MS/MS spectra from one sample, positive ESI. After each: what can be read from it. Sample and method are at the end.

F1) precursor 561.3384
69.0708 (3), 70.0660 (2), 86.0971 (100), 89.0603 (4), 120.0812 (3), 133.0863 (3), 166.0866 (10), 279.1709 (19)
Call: By mass alone: 86.0971 C5H12N+. Candidate ion formulas, none certain: C27H49N2O10+ 0.27. Eluted at 547 s.

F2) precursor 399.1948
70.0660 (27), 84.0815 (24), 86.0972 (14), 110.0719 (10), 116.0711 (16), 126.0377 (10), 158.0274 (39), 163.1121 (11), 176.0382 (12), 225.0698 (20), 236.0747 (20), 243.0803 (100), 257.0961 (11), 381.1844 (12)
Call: Precursor loses H2O to 381.1844. By mass alone: 116.0711 C5H10NO2+, 86.0972 C5H12N+, 84.0815 C5H10N+, 70.0660 C4H8N+. Candidate ion formulas, none certain: C19H31N2O5S+ 0.35. Eluted at 547 s.

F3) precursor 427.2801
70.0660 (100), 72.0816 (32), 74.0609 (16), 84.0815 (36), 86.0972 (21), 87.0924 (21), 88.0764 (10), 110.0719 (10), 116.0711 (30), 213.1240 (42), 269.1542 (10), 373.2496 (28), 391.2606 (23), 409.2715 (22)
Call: C22H39N2O6+; most likely C22H38N2O6 as [M+H]+. No structure assigned. This scan alone may not settle the call. Estimated probability 0.85. Eluted at 547 s.
Annotated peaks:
  409.2715 = C22H37N2O5+ (H2O lost)
  391.2606 = C22H35N2O4+ (2 H2O lost)
  373.2496 = C22H33N2O3+ (3 H2O lost)
  213.1240 = C10H17N2O3+
  116.0711 = C5H10NO2+
  88.0764 = C4H10NO+
  87.0924 = C4H11N2+
  86.0972 = C5H12N+
  84.0815 = C5H10N+
  74.0609 = C3H8NO+
  72.0816 = C4H10N+
  70.0660 = C4H8N+

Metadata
Species: Mus musculus
Instrument: Q-Exactive
Study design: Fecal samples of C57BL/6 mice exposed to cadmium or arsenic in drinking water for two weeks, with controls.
Time: 2 weeks exposure
Strain: C57BL/6
Material: feces
Method: nanoLC Q-Exactive positive DDA
Medium: drinking water
Study: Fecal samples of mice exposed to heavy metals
